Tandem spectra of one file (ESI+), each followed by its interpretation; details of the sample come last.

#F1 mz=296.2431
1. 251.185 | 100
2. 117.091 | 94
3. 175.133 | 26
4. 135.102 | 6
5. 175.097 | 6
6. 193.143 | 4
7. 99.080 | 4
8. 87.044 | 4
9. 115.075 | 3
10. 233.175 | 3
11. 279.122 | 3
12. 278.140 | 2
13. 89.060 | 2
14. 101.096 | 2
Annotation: Tentatively CCOCC(C)OCC(C)OCC(C)OCC(C)O (C14H30O5, [M+NH4]+). RT = 276 s.
Assigned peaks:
  251.185 C12H27O5+ loss of C2H7N
  193.143 C9H21O4+ loss of C5H13NO
  135.102 C6H15O3+ loss of C8H19NO2
  117.091 C6H13O2+ loss of C8H21NO3
  99.080 C6H11O+ loss of C8H23NO4
  87.044 C4H7O2+
Chance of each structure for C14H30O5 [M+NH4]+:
  CCOCC(C)OCC(C)OCC(C)OCC(C)O 0.62
  2-[2-[2-(2-ethoxypropoxy)propoxy]propoxy]propan-1-ol, CCOC(C)COC(C)COC(C)COC(C)CO 0.06
  something else 0.32

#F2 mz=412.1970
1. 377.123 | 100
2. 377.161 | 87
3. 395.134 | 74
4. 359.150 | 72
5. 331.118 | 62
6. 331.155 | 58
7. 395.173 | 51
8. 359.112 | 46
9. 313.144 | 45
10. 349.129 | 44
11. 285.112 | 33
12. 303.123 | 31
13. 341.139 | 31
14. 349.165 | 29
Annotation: Ion C20H30NO8+, likely [M+NH4]+ of C20H26O8; structure open. A better scan would help confirm this. RT = 270 s.
Assigned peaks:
  377.161 C20H25O7+ loss of H2O + NH3
  359.150 C20H23O6+ loss of 2 H2O + NH3
  349.165 C19H25O6+ loss of CH5NO2
  349.129 C18H21O7+ loss of C2H9NO
  341.139 C20H21O5+ loss of H9NO3
  331.155 C19H23O5+ loss of CH7NO3
  331.118 C18H19O6+ loss of C2H11NO2
  313.144 C19H21O4+ loss of CH9NO4
  303.123 C17H19O5+ loss of C3H11NO3
  285.112 C17H17O4+ loss of C3H13NO4

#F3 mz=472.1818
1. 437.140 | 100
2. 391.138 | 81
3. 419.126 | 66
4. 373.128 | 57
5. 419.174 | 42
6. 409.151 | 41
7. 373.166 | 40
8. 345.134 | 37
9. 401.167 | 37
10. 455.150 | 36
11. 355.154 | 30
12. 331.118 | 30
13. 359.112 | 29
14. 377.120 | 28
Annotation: Ion C21H30NO11+, likely [M+NH4]+ of C21H26O11; structure open. RT = 266 s.
Assigned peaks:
  391.138 C20H23O8+ loss of CH7NO3
  373.128 C20H21O7+ loss of CH9NO4
  359.112 C19H19O7+ loss of C2H11NO4
  345.134 C19H21O6+ loss of C2H9NO5
  331.118 C18H19O6+ loss of C3H11NO5

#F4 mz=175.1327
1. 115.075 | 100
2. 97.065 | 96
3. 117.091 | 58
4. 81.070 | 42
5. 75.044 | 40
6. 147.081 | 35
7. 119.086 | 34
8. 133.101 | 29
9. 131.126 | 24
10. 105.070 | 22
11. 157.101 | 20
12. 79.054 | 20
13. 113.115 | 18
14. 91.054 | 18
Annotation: Ion C9H19O3+, likely [M+H]+ of C9H18O3; structure open. RT = 275 s.
Assigned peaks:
  117.091 C6H13O2+ loss of C3H6O
  115.075 C6H11O2+ loss of C3H8O
  105.070 C8H9+ loss of CH10O3
  97.065 C6H9O+ loss of C3H10O2
  91.054 C7H7+ loss of C2H12O3
  81.070 C6H9+ loss of C3H10O3
  79.054 C6H7+ loss of C3H12O3
  75.044 C3H7O2+ loss of C6H12O

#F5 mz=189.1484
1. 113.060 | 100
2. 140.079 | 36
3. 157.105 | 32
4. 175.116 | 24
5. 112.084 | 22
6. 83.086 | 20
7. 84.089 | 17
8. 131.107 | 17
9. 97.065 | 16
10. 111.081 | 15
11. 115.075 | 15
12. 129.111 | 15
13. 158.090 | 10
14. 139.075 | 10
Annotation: Ion C10H21O3+, likely [M+H]+ of C10H20O3; structure open. Some main peaks are unassigned, so the spectrum may be mixed. RT = 281 s

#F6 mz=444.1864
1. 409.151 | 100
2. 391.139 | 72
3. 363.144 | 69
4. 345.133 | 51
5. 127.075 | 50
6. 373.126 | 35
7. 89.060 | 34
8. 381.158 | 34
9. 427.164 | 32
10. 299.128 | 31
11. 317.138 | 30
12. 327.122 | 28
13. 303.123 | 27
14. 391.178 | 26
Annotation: Ion C20H30NO10+, likely [M+NH4]+ of C20H26O10; structure open. RT = 279 s.
Assigned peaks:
  391.139 C20H23O8+ loss of 2 H2O + NH3
  363.144 C19H23O7+ loss of CH7NO3
  345.133 C19H21O6+ loss of CH9NO4
  327.122 C19H19O5+ loss of CH11NO5
  317.138 C18H21O5+ loss of C2H9NO5
  303.123 C17H19O5+ loss of C3H11NO5
  299.128 C18H19O4+ loss of C2H11NO6
  127.075 C7H11O2+
  89.060 C4H9O2+

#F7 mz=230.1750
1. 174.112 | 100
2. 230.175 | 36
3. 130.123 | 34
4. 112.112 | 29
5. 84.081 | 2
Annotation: [M+H]+ of C12H23NO3, probably Icaridin, CCC(C)OC(=O)N1CCCCC1CCO. RT = 276 s.
Assigned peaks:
  230.175 C12H24NO3+ (precursor)
  174.112 C8H16NO3+ from *OC(=O)N1CCCCC1CCO
  130.123 C7H16NO+ from *N1CCCCC1CCO
  112.112 C7H14N+ loss of C5H10O3
Chance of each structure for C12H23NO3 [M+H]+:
  Icaridin, CCC(C)OC(=O)N1CCCCC1CCO 0.81
  something else 0.19

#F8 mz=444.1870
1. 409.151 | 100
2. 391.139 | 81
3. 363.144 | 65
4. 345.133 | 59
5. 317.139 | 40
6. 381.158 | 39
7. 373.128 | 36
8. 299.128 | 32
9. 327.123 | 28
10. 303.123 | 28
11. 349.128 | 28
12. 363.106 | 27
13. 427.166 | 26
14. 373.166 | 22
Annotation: Ion C20H30NO10+, likely [M+NH4]+ of C20H26O10; structure open. RT = 267 s.
Assigned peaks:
  391.139 C20H23O8+ loss of 2 H2O + NH3
  373.128 C20H21O7+ loss of H9NO3
  363.144 C19H23O7+ loss of CH7NO3
  349.128 C18H21O7+ loss of C2H9NO3
  345.133 C19H21O6+ loss of CH9NO4
  327.123 C19H19O5+ loss of CH11NO5
  317.139 C18H21O5+ loss of C2H9NO5
  303.123 C17H19O5+ loss of C3H11NO5
  299.128 C18H19O4+ loss of C2H11NO6

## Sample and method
Source given for the study: environmental samples
Mass spectrometer: Q Exactive
Study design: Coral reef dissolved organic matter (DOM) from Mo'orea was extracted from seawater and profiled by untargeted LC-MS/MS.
Material: seawater DOM (PPL extract)
Method: Q Exactive LC-MS/MS, PPL extract
Setting: coral reef, Mo'orea
Title: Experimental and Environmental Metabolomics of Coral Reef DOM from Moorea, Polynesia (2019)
